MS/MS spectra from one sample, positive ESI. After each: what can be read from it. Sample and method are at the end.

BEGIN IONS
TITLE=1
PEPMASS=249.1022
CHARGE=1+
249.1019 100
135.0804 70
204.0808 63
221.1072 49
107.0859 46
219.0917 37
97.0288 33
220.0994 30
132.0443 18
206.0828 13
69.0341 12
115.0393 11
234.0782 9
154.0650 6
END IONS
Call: Ion C16H13N2O+, likely [M+H]+ of C16H12N2O; structure open. Likely class: Benzazepines. (p = 0.96). Eluted at 257 s.
Structure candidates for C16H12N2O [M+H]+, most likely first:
  7,12-dihydro-5H-indolo[3,2-d][1]benzazepin-6-one, O=C1Cc2c([nH]c3ccccc23)-c2ccccc2N1 (0.45)
  6,12-dihydroindolo[2,3-a]quinolizine-3-carbaldehyde, O=CC1=CN2CC=c3c([nH]c4ccccc34)=C2C=C1 (0.23)
  6,11-dihydro-5H-indolo[3,2-c]quinoline-6-carbaldehyde, O=CC1Nc2ccccc2-c2[nH]c3ccccc3c21 (0.06)
  something else (0.26)
Peaks:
  69.0341: C4H5O+
  132.0443: C8H6NO+
  154.0650: C11H8N+ (C5H5NO lost)
  204.0808: C15H10N+ (CH3NO lost)
  219.0917: C15H11N2+ (CH2O lost)
  220.0994: C15H12N2+•
  221.1072: C15H13N2+ (CO lost)
  234.0782: C15H10N2O+•
  249.1019: C16H13N2O+ (precursor)

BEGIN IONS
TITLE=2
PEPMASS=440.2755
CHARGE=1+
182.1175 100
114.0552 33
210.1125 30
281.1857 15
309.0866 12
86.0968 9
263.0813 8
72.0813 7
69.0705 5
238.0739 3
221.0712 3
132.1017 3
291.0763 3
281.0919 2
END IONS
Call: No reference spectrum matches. Tentative formulas, best first: C22H38N3O6+ (score 0.56, explains 67%). If right, neutral C22H37N3O6, [M+H]+. Assuming C22H38N3O6+: peaks explained: 281.1857 C15H25N2O3+, 210.1125 C11H16NO3+, 182.1175 C10H16NO2+, 114.0552 C5H8NO2+, 86.0968 C5H12N+, 72.0813 C4H10N+, 69.0705 C5H9+. Eluted at 272 s.

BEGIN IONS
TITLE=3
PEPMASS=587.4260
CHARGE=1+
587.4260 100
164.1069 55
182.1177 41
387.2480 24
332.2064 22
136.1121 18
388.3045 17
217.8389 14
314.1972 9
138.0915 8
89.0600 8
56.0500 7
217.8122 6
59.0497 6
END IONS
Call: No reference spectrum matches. Formula: undetermined. Low-mass fragments fit 164.1069 C10H14NO+, 138.0915 C8H12NO+, 136.1121 C9H14N+, 89.0600 C4H9O2+, 59.0497 C3H7O+, 56.0500 C3H6N+. Eluted at 261 s.

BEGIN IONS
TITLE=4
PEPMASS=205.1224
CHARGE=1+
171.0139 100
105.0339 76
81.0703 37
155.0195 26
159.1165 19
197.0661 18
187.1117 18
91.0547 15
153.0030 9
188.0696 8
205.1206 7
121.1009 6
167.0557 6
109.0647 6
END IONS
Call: Ion C13H17O2+, likely [M+H]+ of C13H16O2; structure open. (p = 0.79). Eluted at 277 s.
Structure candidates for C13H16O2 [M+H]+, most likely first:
  (1-hydroxycyclohexyl)-phenylmethanone, O=C(c1ccccc1)C1(O)CCCCC1 (0.41)
  1-phenylcyclohexane-1-carboxylic acid, O=C(O)C1(c2ccccc2)CCCCC1 (0.05)
  4-phenylcyclohexane-1-carboxylic acid, O=C(O)C1CCC(c2ccccc2)CC1 (0.04)
  something else (0.50)
Peaks:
  81.0703: C6H9+
  91.0547: C7H7+
  105.0339: C7H5O+
  109.0647: C7H9O+ (C6H8O lost)
  121.1009: C9H13+ (C4H4O2 lost)
  159.1165: C12H15+ (CH2O2 lost)
  187.1117: C13H15O+ (H2O lost)
  205.1206: C13H17O2+ (precursor)

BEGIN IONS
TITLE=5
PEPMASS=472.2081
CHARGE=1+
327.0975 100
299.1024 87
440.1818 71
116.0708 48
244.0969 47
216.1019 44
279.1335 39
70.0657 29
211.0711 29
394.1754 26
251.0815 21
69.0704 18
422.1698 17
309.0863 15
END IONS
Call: Ion C24H30N3O7+, likely [M+H]+ of C24H29N3O7; structure open. (p = 0.79). Eluted at 268 s.
Peaks:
  69.0704: C5H9+
  70.0657: C4H8N+
  116.0708: C5H10NO2+
  211.0711: C9H11N2O4+
  216.1019: C13H14NO2+
  244.0969: C14H14NO3+
  251.0815: C15H11N2O2+
  279.1335: C14H19N2O4+
  299.1024: C16H15N2O4+
  327.0975: C17H15N2O5+
  394.1754: C19H26N2O7+•
  440.1818: C23H26N3O6+ (CH4O lost)

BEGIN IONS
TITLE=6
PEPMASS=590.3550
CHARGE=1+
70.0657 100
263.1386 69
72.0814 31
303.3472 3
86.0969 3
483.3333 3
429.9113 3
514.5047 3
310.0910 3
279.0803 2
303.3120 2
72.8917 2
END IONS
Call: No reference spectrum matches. Formula: undetermined. Low-mass fragments fit 72.0814 C4H10N+, 70.0657 C4H8N+. Commonly read as 70.0657 (proline immonium), though other structures fit. Eluted at 260 s.

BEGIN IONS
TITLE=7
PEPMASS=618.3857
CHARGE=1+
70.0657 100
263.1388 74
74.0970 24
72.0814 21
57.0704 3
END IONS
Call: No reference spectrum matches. Formula: undetermined. Low-mass fragments fit 74.0970 C4H12N+, 72.0814 C4H10N+, 70.0657 C4H8N+. Commonly read as 70.0657 (proline immonium), though other structures fit. Eluted at 259 s.

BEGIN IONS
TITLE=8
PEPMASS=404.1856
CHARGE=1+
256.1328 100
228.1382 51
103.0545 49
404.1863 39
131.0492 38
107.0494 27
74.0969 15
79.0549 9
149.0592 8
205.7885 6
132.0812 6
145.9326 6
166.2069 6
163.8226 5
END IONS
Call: Ion C25H26NO4+, likely [M+H]+ of C25H25NO4; structure open. (p = 0.84). Eluted at 268 s.
Peaks:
  74.0969: C4H12N+
  79.0549: C6H7+
  103.0545: C8H7+
  107.0494: C7H7O+
  131.0492: C9H7O+
  132.0812: C9H10N+
  149.0592: C9H9O2+
  228.1382: C15H18NO+
  256.1328: C16H18NO2+
  404.1863: C25H26NO4+ (precursor)

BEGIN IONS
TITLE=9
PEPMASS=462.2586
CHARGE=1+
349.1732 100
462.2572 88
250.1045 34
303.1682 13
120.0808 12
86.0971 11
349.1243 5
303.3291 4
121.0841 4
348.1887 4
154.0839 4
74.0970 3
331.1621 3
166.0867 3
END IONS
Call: Ion C22H37N3NaO6+, likely [M+Na]+ of C22H37N3O6; structure open. A better scan would help confirm this. (p = 0.78). Eluted at 272 s.
Peaks:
  86.0971: C5H12N+
  120.0808: C8H10N+
  303.1682: C15H24N2NaO3+
  349.1732: C16H26N2NaO5+
  462.2572: C22H37N3NaO6+ (precursor)

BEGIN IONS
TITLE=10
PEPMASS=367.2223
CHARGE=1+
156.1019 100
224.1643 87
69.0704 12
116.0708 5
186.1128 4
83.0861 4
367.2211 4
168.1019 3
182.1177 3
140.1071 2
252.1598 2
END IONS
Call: Ion C19H31N2O5+, likely [M+H]+ of C19H30N2O5; structure open. Likely class: Carboxylic acids and derivatives. (p = 0.87). Eluted at 274 s.
Peaks:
  69.0704: C5H9+
  83.0861: C6H11+
  116.0708: C5H10NO2+
  156.1019: C8H14NO2+
  186.1128: C9H16NO3+
  224.1643: C13H22NO2+
  367.2211: C19H31N2O5+ (precursor)

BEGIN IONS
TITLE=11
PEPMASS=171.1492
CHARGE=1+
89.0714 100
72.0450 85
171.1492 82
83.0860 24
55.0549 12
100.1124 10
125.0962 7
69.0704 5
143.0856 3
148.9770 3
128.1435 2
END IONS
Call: Ion C9H19N2O+, likely [M+H]+ of C9H18N2O; structure open. (p = 0.89). Eluted at 272 s.
Structure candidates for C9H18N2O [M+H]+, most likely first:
  3-Cyclohexyl-1,1-dimethylurea, CN(C)C(=O)NC1CCCCC1 (0.28)
  something else (0.72)
Peaks:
  55.0549: C4H7+
  69.0704: C5H9+
  72.0450: C3H6NO+ (C6H13N lost)
  83.0860: C6H11+ (C3H8N2O lost)
  89.0714: C3H9N2O+ (C6H10 lost)
  100.1124: C6H14N+ (C3H5NO lost)
  125.0962: C8H13O+ (CH6N2 lost)
  171.1492: C9H19N2O+ (precursor)

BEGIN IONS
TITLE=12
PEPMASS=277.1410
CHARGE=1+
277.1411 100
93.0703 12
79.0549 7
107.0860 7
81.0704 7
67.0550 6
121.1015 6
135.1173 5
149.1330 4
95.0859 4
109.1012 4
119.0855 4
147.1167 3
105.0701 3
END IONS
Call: Ion C14H22NaO4+, likely [M+Na]+ of C14H22O4; structure open. (p = 0.88). Eluted at 266 s.
Peaks:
  67.0550: C5H7+
  79.0549: C6H7+
  81.0704: C6H9+
  93.0703: C7H9+
  95.0859: C7H11+
  105.0701: C8H9+
  107.0860: C8H11+
  109.1012: C8H13+
  119.0855: C9H11+
  121.1015: C9H13+
  135.1173: C10H15+
  147.1167: C11H15+
  149.1330: C11H17+
  277.1411: C14H22NaO4+ (precursor)

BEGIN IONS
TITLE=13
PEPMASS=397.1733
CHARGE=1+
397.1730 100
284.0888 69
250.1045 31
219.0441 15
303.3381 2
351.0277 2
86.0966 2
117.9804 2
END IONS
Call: Ion formula probably C20H26N2NaO5+. A better scan would help confirm this. Eluted at 264 s.

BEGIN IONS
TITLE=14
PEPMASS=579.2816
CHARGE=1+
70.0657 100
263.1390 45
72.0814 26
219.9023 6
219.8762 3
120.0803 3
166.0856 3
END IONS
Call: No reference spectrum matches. Formula: undetermined. Low-mass fragments fit 72.0814 C4H10N+, 70.0657 C4H8N+. Commonly read as 70.0657 (proline immonium), though other structures fit. Eluted at 271 s.

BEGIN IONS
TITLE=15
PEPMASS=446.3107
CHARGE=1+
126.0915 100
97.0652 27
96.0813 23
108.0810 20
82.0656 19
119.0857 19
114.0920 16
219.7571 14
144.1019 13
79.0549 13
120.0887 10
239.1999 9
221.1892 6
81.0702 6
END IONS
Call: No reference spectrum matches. Tentative formulas, best first: C23H44NO7+ (score 0.87, explains 76%). If right, neutral C23H43NO7, [M+H]+. Assuming C23H44NO7+: assigned ions: 144.1019 C7H14NO2+, 126.0915 C7H12NO+, 119.0857 C9H11+, 114.0920 C6H12NO+, 108.0810 C7H10N+, 97.0652 C6H9O+, 96.0813 C6H10N+, 82.0656 C5H8N+, 81.0702 C6H9+, 79.0549 C6H7+. Eluted at 261 s.

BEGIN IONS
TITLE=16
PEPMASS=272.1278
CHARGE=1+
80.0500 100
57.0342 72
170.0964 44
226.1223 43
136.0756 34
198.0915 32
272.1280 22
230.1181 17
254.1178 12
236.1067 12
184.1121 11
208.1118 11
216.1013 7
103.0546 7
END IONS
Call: Ion C16H18NO3+, likely [M+H]+ of C16H17NO3; structure open. (p = 0.86). Eluted at 259 s.
Structure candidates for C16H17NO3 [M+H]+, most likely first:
  CCC(=O)c1ccn(CC(C(=O)O)c2ccccc2)c1 (in silico) (0.15)
  something else (0.85)
Peaks:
  57.0342: C3H5O+
  80.0500: C5H6N+
  103.0546: C8H7+
  136.0756: C8H10NO+
  170.0964: C12H12N+
  184.1121: C13H14N+ (C3H4O3 lost)
  198.0915: C13H12NO+ (C3H6O2 lost)
  208.1118: C15H14N+ (CH2O2 + H2O lost)
  226.1223: C15H16NO+ (CH2O2 lost)
  230.1181: C14H16NO2+ (C2H2O lost)
  236.1067: C16H14NO+ (2 H2O lost)
  254.1178: C16H16NO2+ (H2O lost)
  272.1280: C16H18NO3+ (precursor)

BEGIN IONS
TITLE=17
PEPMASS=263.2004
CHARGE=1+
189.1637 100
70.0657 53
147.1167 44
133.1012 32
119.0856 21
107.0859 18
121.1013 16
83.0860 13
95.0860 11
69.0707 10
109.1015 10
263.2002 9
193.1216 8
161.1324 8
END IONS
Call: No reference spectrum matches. Formula: undetermined. Low-mass fragments fit 161.1324 C12H17+, 147.1167 C11H15+, 133.1012 C10H13+, 121.1013 C9H13+, 119.0856 C9H11+, 109.1015 C8H13+, 107.0859 C8H11+, 95.0860 C7H11+, 83.0860 C6H11+, 70.0657 C4H8N+. Commonly read as 70.0657 (proline immonium), though other structures fit. Eluted at 274 s.

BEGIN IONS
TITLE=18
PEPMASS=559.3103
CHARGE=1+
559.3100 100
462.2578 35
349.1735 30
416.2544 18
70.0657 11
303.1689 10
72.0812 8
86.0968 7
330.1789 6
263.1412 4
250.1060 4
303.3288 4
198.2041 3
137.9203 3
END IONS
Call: Ion C27H44N4NaO7+, likely [M+Na]+ of C27H44N4O7; structure open. Likely class: Carboxylic acids and derivatives. This ion alone may not settle the call. (p = 0.89). Eluted at 270 s.
Peaks:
  70.0657: C4H8N+
  72.0812: C4H10N+
  86.0968: C5H12N+
  250.1060: C11H17NNaO4+
  263.1412: C17H20NaO+
  303.1689: C15H24N2NaO3+
  330.1789: C16H25N3NaO3+
  416.2544: C23H34N3O4+
  462.2578: C22H37N3NaO6+ (C5H7NO lost)
  559.3100: C27H44N4NaO7+ (precursor)

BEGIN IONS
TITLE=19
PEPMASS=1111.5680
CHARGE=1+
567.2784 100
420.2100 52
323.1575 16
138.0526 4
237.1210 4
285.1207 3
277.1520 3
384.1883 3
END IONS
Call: Ion formula probably C56H80N8NaO14+. Much of the strong signal is not assigned to this ion. Eluted at 260 s.

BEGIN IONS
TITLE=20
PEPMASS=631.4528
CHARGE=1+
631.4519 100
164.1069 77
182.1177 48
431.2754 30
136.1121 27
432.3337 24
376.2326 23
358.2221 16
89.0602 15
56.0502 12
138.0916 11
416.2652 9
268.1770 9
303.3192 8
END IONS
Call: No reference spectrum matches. Tentative formulas, best first: C33H63N2O9+ (score 0.18, explains 79%). Low-mass fragments fit 164.1069 C10H14NO+, 138.0916 C8H12NO+, 136.1121 C9H14N+, 89.0602 C4H9O2+. Commonly read as 89.0602 (polyethylene glycol unit), though other structures fit. Eluted at 262 s.

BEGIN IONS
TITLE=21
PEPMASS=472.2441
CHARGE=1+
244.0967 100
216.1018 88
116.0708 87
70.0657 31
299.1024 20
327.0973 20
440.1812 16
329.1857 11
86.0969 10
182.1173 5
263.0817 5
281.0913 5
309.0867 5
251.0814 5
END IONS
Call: Ion formula probably C25H34N3O6+. (p = 0.51). Eluted at 265 s.
Peaks:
  70.0657: C4H8N+
  86.0969: C5H12N+
  116.0708: C5H10NO2+
  182.1173: C10H16NO2+
  216.1018: C13H14NO2+
  244.0967: C14H14NO3+
  251.0814: C15H11N2O2+
  299.1024: C16H15N2O4+
  327.0973: C17H15N2O5+
  329.1857: C19H25N2O3+

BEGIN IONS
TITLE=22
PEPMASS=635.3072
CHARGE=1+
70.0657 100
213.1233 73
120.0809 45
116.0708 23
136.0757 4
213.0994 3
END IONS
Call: Ion formula probably C34H43N4O8+. The call may need more than this one scan. (p = 0.66). Eluted at 267 s.
Peaks:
  70.0657: C4H8N+
  116.0708: C5H10NO2+
  120.0809: C8H10N+
  213.1233: C10H17N2O3+

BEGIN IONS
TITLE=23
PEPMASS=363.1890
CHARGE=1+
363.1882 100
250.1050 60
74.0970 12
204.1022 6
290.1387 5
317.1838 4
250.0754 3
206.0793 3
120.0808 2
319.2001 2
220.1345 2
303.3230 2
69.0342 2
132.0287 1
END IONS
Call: Ion C17H28N2NaO5+, likely [M+Na]+ of C17H28N2O5; structure open. (p = 0.83). Eluted at 258 s.
Structure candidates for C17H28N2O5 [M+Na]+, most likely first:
  Perindoprilat, CCCC(NC(C)C(=O)N1C(C(=O)O)CC2CCCCC21)C(=O)O (0.28)
  something else (0.72)
Peaks:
  74.0970: C4H12N+
  204.1022: C12H14NO2+
  206.0793: C9H13NNaO3+
  250.1050: C11H17NNaO4+
  290.1387: C16H20NO4+ (CH8NNaO lost)
  317.1838: C16H26N2NaO3+ (CH2O2 lost)
  363.1882: C17H28N2NaO5+ (precursor)

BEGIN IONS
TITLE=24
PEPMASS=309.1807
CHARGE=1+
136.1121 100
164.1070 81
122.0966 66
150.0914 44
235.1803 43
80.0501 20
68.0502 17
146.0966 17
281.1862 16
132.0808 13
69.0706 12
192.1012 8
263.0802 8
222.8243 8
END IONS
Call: Ion C16H25N2O4+, likely [M+H]+ of C16H24N2O4; structure open. (p = 0.82). Eluted at 258 s.
Peaks:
  68.0502: C4H6N+
  69.0706: C5H9+
  80.0501: C5H6N+
  122.0966: C8H12N+
  132.0808: C9H10N+
  136.1121: C9H14N+
  146.0966: C10H12N+
  150.0914: C9H12NO+
  164.1070: C10H14NO+
  235.1803: C14H23N2O+ (C2H2O3 lost)
  281.1862: C15H25N2O3+ (CO lost)

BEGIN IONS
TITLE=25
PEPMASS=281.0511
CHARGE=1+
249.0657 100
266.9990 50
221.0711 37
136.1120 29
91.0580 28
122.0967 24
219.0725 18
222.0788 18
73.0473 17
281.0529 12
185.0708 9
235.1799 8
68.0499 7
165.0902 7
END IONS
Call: Likely siloxane background ion. (p = 0.95). Eluted at 268 s.

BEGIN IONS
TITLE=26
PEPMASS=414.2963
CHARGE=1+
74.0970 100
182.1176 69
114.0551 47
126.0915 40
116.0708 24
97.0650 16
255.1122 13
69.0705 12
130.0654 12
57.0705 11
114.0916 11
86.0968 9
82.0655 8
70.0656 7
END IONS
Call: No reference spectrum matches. Tentative formulas, best first: C21H40N3O5+ (score 0.54, explains 91%). If right, neutral C21H39N3O5, [M+H]+. Assuming C21H40N3O5+: peaks explained: 182.1176 C10H16NO2+, 130.0654 C9H8N+, 126.0915 C7H12NO+, 116.0708 C5H10NO2+, 114.0916 C6H12NO+, 114.0551 C5H8NO2+, 97.0650 C6H9O+, 86.0968 C5H12N+, 82.0655 C5H8N+, 74.0970 C4H12N+, 70.0656 C4H8N+, 69.0705 C5H9+, 57.0705 C4H9+. Eluted at 264 s.

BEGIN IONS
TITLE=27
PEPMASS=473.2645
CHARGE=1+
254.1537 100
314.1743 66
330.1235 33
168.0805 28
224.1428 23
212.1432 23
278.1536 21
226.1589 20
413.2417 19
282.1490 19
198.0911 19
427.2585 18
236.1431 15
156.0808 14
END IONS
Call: Ion C26H37N2O6+, likely [M+H]+ of C26H36N2O6; structure open. Likely class: Carboxylic acids and derivatives. (p = 0.71). Eluted at 275 s.
Peaks:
  156.0808: C11H10N+
  168.0805: C12H10N+
  198.0911: C13H12NO+
  212.1432: C15H18N+
  224.1428: C16H18N+
  226.1589: C16H20N+
  236.1431: C17H18N+
  254.1537: C17H20NO+
  278.1536: C19H20NO+
  282.1490: C18H20NO2+

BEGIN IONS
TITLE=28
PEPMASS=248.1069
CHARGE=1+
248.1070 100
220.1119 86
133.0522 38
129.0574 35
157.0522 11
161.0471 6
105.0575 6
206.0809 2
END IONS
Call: [M+H]+ of C17H13NO; best candidate, uncertain: 2-phenyl-1-quinolin-4-ylethanone, O=C(Cc1ccccc1)c1ccnc2ccccc12. (p = 0.57). Eluted at 274 s.
Structure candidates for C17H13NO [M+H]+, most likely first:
  2-phenyl-1-quinolin-4-ylethanone, O=C(Cc1ccccc1)c1ccnc2ccccc12 (0.57)
  something else (0.43)
Peaks:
  129.0574: C9H7N+•
  133.0522: C8H7NO+•
  157.0522: C10H7NO+•
  220.1119: C16H14N+ (CO lost)
  248.1070: C17H14NO+ (precursor)

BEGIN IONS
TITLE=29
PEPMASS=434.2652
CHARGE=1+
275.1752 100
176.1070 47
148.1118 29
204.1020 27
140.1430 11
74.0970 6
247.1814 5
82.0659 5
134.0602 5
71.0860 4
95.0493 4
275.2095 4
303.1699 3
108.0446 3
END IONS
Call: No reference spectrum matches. Tentative formulas, best first: C23H36N3O5+ (score 0.48, explains 70%). Low-mass fragments fit 74.0970 C4H12N+. Eluted at 271 s.

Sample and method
The study covers: Botrytis cinerea, Bacillus subtilis
MS platform: Q Exactive HF
Preparation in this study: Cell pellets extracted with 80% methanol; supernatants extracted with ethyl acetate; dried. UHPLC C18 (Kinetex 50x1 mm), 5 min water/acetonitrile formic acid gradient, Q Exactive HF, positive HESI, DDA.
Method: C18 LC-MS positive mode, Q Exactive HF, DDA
Study: Botrytis-Bacillus - Interaction
Keywords: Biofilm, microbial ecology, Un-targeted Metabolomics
